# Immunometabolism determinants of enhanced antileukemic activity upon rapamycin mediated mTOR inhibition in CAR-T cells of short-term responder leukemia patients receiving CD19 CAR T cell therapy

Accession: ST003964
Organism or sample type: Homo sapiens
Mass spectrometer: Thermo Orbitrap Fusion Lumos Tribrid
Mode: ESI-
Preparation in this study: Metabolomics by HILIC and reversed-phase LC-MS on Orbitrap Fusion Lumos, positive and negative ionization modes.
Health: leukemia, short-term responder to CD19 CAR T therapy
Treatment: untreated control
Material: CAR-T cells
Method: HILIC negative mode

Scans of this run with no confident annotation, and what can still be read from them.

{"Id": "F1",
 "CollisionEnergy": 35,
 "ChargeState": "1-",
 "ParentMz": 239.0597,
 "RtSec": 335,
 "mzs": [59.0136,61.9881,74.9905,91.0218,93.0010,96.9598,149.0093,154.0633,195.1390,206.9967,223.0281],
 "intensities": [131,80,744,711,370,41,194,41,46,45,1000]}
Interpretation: Precursor loses C6H10O4 to 93.0010. Fragments with one fitting formula: 59.0136 C2H3O2-. Formula candidates: C8H15O6S- 0.55. The first would be C8H16O6S as [M-H]-. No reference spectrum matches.

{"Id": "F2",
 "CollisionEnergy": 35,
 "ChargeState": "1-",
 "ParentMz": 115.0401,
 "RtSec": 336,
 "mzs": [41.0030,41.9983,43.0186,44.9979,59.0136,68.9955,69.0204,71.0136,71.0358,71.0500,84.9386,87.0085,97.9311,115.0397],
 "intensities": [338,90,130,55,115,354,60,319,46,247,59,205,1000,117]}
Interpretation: The ion is C5H7O3-. (p = 0.98) The spectrum may be mixed.

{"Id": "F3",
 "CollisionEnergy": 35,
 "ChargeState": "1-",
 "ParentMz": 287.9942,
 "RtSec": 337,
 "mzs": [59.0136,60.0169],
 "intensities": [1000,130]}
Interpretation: Fragments with one fitting formula: 59.0136 C2H3O2-. Formula candidates: C8H8N3O5P2- 0.17. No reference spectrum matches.

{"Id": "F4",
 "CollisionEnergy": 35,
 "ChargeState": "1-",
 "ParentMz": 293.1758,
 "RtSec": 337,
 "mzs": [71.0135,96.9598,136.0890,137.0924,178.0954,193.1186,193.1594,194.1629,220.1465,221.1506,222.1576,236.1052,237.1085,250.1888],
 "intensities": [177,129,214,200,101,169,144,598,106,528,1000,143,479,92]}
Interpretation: Ion formula probably C17H25O4-. Some main peaks are unassigned, so the spectrum may be mixed.

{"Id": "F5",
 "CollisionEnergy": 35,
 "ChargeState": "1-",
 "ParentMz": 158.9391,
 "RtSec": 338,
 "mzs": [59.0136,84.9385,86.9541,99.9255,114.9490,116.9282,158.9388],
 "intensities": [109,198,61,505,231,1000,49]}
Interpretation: Likely inorganic or metal-containing ion. (p = 0.80)

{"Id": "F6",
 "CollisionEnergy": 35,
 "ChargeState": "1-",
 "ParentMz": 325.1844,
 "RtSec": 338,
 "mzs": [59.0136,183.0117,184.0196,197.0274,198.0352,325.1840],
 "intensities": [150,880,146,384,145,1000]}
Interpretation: Tentatively 4-dodecan-6-ylbenzenesulfonic acid, CCCCCCC(CCCCC)c1ccc(S(=O)(=O)O)cc1 or a related isomer (C18H30O3S, [M-H]-). Likely class: Benzene and substituted derivatives. (p = 0.52).
Candidates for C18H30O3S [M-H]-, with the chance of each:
  4-dodecan-3-ylbenzenesulfonic acid, CCCCCCCCCC(CC)c1ccc(S(=O)(=O)O)cc1 (30%)
  4-dodecan-2-ylbenzenesulfonic acid, CCCCCCCCCCC(C)c1ccc(S(=O)(=O)O)cc1 (9%)
  4-dodecan-6-ylbenzenesulfonic acid, CCCCCCC(CCCCC)c1ccc(S(=O)(=O)O)cc1 (3%)
  4-(4,6,8-trimethylnonan-3-yl)benzenesulfonic acid, CCC(c1ccc(S(=O)(=O)O)cc1)C(C)CC(C)CC(C)C (3%)
  something else (55%)

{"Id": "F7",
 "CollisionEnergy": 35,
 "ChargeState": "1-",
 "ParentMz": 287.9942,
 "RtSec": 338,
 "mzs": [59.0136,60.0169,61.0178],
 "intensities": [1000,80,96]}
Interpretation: Fragments with one fitting formula: 59.0136 C2H3O2-. Formula candidates: C8H8N3O5P2- 0.15. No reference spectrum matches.

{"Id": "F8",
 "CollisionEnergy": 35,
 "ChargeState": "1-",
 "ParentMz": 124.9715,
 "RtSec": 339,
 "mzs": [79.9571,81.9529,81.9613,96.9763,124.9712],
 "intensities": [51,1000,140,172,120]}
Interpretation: Likely inorganic or metal-containing ion. (p = 0.80)

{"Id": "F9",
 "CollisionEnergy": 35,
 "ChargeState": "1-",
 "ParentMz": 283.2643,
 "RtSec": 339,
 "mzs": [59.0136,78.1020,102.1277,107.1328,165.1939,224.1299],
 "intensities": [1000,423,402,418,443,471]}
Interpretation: Likely formula C18H36O2 ([M-H]-, ion C18H35O2-). Some main peaks are unassigned, so the spectrum may be mixed.

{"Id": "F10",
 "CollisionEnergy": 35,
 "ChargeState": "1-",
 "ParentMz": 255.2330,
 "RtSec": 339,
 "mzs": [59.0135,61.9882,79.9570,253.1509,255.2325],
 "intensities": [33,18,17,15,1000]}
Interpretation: The ion is C16H31O2-.

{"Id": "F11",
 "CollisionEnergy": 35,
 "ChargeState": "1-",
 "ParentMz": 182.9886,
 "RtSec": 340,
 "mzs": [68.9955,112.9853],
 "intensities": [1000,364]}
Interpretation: The ion is C3HF6O2-. This scan alone may not settle the call. (p = 0.93)

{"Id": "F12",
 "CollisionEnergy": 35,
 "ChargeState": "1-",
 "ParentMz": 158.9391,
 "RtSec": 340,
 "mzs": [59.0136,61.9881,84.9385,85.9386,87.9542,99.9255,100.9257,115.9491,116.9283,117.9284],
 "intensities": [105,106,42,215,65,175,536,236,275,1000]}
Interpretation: Likely inorganic or metal-containing ion. (p = 0.80)

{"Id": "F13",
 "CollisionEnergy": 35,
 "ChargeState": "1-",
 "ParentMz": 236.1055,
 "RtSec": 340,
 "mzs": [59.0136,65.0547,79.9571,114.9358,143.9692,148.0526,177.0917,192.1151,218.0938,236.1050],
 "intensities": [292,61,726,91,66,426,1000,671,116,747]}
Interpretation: Precursor loses H2O to 218.0938, CO2 to 192.1151. Fragments with one fitting formula: 59.0136 C2H3O2-. No formula scored well. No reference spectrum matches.

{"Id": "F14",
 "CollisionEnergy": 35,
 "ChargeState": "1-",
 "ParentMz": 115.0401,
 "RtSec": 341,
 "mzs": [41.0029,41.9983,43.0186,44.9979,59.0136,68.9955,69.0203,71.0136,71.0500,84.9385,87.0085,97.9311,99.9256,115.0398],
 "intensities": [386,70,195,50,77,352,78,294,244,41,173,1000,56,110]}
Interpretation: The ion is C5H7O3-. The spectrum may be mixed.

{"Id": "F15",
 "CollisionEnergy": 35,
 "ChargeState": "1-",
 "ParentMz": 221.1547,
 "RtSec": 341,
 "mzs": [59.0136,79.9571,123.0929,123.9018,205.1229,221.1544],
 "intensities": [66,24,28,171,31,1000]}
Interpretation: Ion formula probably C14H21O2-.

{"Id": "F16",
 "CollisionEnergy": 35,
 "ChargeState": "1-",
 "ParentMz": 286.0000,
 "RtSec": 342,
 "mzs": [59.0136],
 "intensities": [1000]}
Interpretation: Fragments with one fitting formula: 59.0136 C2H3O2-. Formula candidates: C6H10ClN3O6P- 0.20; C5H10N3O7P2- 0.14. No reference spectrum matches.

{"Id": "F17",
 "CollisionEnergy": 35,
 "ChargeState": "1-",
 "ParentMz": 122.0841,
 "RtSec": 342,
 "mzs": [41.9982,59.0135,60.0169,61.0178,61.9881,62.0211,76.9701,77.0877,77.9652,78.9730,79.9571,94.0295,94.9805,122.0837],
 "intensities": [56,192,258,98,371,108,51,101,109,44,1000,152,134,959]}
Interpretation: No formula scored well. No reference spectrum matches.

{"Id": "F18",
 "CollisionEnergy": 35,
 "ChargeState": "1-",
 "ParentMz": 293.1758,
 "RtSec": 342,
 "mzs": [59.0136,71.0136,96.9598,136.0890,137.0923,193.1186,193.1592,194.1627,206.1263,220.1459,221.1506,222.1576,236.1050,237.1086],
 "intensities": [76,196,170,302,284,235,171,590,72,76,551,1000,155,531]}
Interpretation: Ion formula probably C17H25O4-. Some main peaks are unassigned, so the spectrum may be mixed.

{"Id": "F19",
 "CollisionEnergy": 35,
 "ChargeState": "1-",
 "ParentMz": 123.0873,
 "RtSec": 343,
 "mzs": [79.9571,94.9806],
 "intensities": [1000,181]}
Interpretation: Likely inorganic or metal-containing ion. (p = 0.80) The spectrum may be mixed.

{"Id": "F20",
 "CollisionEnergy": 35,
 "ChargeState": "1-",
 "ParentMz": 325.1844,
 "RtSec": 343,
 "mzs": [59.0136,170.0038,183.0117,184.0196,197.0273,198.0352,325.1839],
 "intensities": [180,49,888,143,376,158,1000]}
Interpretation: Tentatively 4-dodecan-6-ylbenzenesulfonic acid, CCCCCCC(CCCCC)c1ccc(S(=O)(=O)O)cc1 or a related isomer (C18H30O3S, [M-H]-). Likely class: Benzene and substituted derivatives. (p = 0.52).
Candidates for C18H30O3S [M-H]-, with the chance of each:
  4-dodecan-3-ylbenzenesulfonic acid, CCCCCCCCCC(CC)c1ccc(S(=O)(=O)O)cc1 (30%)
  4-dodecan-2-ylbenzenesulfonic acid, CCCCCCCCCCC(C)c1ccc(S(=O)(=O)O)cc1 (9%)
  4-dodecan-6-ylbenzenesulfonic acid, CCCCCCC(CCCCC)c1ccc(S(=O)(=O)O)cc1 (3%)
  4-(4,6,8-trimethylnonan-3-yl)benzenesulfonic acid, CCC(c1ccc(S(=O)(=O)O)cc1)C(C)CC(C)CC(C)C (3%)
  something else (55%)

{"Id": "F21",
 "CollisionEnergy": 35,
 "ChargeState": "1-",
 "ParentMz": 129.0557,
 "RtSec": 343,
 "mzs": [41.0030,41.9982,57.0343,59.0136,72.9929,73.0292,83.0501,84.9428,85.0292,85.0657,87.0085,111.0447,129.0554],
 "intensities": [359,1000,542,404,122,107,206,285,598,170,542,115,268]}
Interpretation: Precursor loses C3H6 to 87.0085, CO2 to 85.0657, CH2O2 to 83.0501, C4H8 to 72.9929. The ion is C6H9O3-. (p = 1.00)

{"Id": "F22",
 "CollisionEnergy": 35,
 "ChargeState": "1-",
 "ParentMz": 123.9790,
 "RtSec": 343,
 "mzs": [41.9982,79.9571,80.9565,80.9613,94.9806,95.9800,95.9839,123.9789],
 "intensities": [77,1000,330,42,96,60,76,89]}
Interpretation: Likely formula C2H4O4S ([M-H]-, ion C2H3O4S-). What was isolated is the M+1 isotope of that ion. (p = 0.93) The spectrum may be mixed.

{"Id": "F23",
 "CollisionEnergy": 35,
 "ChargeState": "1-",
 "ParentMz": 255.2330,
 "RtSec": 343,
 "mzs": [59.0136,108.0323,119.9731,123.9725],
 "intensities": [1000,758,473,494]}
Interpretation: The ion is C16H31O2-. Some main peaks are unassigned, so the spectrum may be mixed.

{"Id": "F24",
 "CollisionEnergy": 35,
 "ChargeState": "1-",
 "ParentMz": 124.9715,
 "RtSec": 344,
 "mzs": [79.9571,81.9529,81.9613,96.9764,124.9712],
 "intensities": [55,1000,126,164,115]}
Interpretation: Likely inorganic or metal-containing ion. (p = 0.80)

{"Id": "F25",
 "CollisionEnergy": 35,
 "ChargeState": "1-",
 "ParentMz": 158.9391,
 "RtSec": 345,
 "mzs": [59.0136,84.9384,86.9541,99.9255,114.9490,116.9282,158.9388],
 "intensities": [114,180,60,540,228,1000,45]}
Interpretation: Likely inorganic or metal-containing ion. (p = 0.80)

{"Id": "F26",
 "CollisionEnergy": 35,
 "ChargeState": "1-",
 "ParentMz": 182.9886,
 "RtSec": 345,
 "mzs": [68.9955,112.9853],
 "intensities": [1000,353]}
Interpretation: Ion formula probably C3HF6O2-. Likely class: Organooxygen compounds. (p = 0.84)

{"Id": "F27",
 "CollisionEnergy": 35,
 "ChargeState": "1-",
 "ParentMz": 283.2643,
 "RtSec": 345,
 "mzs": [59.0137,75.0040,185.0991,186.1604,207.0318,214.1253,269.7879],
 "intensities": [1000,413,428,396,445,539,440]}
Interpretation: Likely formula C18H36O2 ([M-H]-, ion C18H35O2-). Some main peaks are unassigned, so the spectrum may be mixed.

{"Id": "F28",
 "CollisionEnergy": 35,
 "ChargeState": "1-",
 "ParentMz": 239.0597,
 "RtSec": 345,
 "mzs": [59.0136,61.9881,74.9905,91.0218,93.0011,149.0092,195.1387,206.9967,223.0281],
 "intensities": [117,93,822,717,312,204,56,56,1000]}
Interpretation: Precursor loses C6H10O4 to 93.0011. Fragments with one fitting formula: 59.0136 C2H3O2-. Formula candidates: C8H15O6S- 0.21. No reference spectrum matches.

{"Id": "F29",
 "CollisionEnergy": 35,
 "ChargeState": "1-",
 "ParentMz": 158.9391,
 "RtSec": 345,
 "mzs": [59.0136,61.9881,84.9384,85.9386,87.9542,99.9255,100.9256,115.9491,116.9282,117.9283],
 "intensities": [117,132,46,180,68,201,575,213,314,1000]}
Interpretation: Likely inorganic or metal-containing ion. (p = 0.80)
